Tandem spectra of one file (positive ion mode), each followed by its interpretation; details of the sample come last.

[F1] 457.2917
1) 81.0700, 0.32 [C6H9+]
2) 95.0856, 0.35 [C7H11+]
3) 171.1378, 0.28 [C10H19O2+]
4) 263.0815, 1.00
5) 264.0846, 0.68
6) 281.0916, 0.45
7) 282.0948, 0.31
8) 309.0867, 0.58
9) 310.0894, 0.39
10) 389.1303, 0.37
Annotation: Ion formula C26H42NaO5+; adduct and structure open. Another ion of the same compound would help confirm this. Confidence 0.95. RT = 5.1 min

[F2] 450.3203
1) 76.0395, 0.15 [C2H6NO2+]
2) 81.0700, 0.19 [C6H9+]
3) 83.0492, 0.25 [C5H7O+]
4) 95.0855, 0.19 [C7H11+]
5) 109.1012, 0.17 [C8H13+]
6) 153.0407, 1.00
7) 175.1481, 0.22 [C13H19+]
8) 277.0953, 0.16
9) 339.2683, 0.16 [C24H35O+]
10) 414.3005, 0.45 [C26H40NO3+ loss of 2 H2O]
Annotation: Ion formula C26H44NO5+; adduct and structure open. Likely class: Steroids and steroid derivatives. This scan alone may not settle the call. Confidence 0.98. RT = 5.1 min

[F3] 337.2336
1) 57.0703, 0.04 [C4H9+]
2) 81.0699, 0.04 [C6H9+]
3) 86.0965, 0.04
4) 95.0856, 0.04 [C7H11+]
5) 171.1379, 0.56 [C10H19O2+]
6) 172.1412, 0.13
7) 255.1255, 0.04
8) 277.1405, 0.08
9) 319.2249, 0.04 [C18H32NaO3+ loss of H2O]
10) 337.2341, 1.00 [C18H34NaO4+ precursor]
Annotation: Ion formula probably C18H34NaO4+. Confidence 0.57. RT = 5.1 min.
Chance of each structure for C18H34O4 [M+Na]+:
  2-(2-ethylhexanoyloxy)ethyl 2-ethylhexanoate, CCCCC(CC)C(=O)OCCOC(=O)C(CC)CCCC (31%)
  2-(2-ethylhexanoyloxy)ethyl octanoate, CCCCCCCC(=O)OCCOC(=O)C(CC)CCCC (4%)
  other (65%)

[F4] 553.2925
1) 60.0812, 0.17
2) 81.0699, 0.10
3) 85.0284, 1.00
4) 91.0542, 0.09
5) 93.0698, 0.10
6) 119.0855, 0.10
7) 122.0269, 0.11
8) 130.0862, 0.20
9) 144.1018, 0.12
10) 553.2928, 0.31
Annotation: Low-mass fragments fit 119.0855 C9H11+, 93.0698 C7H9+, 91.0542 C7H7+, 85.0284 C4H5O2+, 81.0699 C6H9+, 60.0812 C3H10N+. Formula candidates: C28H45N2O7S+ (100% of fragment height). RT = 5.1 min

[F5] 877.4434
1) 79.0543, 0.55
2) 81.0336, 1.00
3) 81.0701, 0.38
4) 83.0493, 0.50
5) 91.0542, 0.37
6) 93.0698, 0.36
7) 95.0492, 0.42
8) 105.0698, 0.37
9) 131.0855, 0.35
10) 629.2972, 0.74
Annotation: Low-mass fragments fit 131.0855 C10H11+, 105.0698 C8H9+, 93.0698 C7H9+, 91.0542 C7H7+, 83.0493 C5H7O+, 81.0701 C6H9+, 81.0336 C5H5O+, 79.0543 C6H7+. RT = 5.1 min

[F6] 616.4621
1) 57.0339, 0.08 [C3H5O+]
2) 59.0495, 1.00 [C3H7O+]
3) 115.0753, 0.04 [C6H11O2+]
4) 117.0909, 0.38 [C6H13O2+]
5) 175.1328, 0.14 [C9H19O3+]
6) 233.1745, 0.04
Annotation: Likely PPG (10), CC(O)COC(C)COC(C)COC(C)COC(C)COC(C)COC(C)COC(C)COC(C)COC(C)CO (C30H62O11, [M+NH4]+). Confidence 0.81. RT = 5.1 min.
Chance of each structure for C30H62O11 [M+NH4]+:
  PPG (10), CC(O)COC(C)COC(C)COC(C)COC(C)COC(C)COC(C)COC(C)COC(C)COC(C)CO (81%)
  CC(O)COC(C)COC(C)COC(C)COC(C)COCC(C)OCC(C)OCC(C)OCC(C)OCC(C)O (6%)
  other (13%)

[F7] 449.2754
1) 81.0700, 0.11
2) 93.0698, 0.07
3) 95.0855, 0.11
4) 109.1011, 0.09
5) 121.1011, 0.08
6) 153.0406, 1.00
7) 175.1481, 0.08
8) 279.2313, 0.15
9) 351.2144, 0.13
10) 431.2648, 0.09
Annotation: Low-mass fragments fit 121.1011 C9H13+, 109.1011 C8H13+, 95.0855 C7H11+, 93.0698 C7H9+, 81.0700 C6H9+. Formula candidates: C23H37N4O5+ (84% of fragment height). RT = 5.1 min

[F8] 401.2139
1) 95.0491, 0.03 [C6H7O+]
2) 133.1010, 0.01
3) 145.1011, 0.02 [C11H13+]
4) 171.1380, 0.01 [C10H19O2+]
5) 203.1429, 0.02 [C14H19O+]
6) 231.0837, 0.14 [C8H16NaO6+]
7) 275.1096, 0.19 [C10H20NaO7+]
8) 343.2094, 0.04
9) 357.1885, 0.02 [C16H30NaO7+ loss of C2H4O]
10) 401.2145, 1.00 [C18H34NaO8+ precursor]
Annotation: C18H34NaO8+; most likely C18H34O8 as [M+Na]+. No structure assigned. Confidence 0.85. RT = 5.1 min.
Chance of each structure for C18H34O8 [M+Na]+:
  CCCCCCCC(=O)OCCOCCOCCOCCOCC(=O)O (35%)
  CCCCC(CC)C(=O)OCCOCCOCCOCCOCC(=O)O (5%)
  other (60%)

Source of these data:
Sample origin: Homo sapiens
Acquired on: Q Exactive
Study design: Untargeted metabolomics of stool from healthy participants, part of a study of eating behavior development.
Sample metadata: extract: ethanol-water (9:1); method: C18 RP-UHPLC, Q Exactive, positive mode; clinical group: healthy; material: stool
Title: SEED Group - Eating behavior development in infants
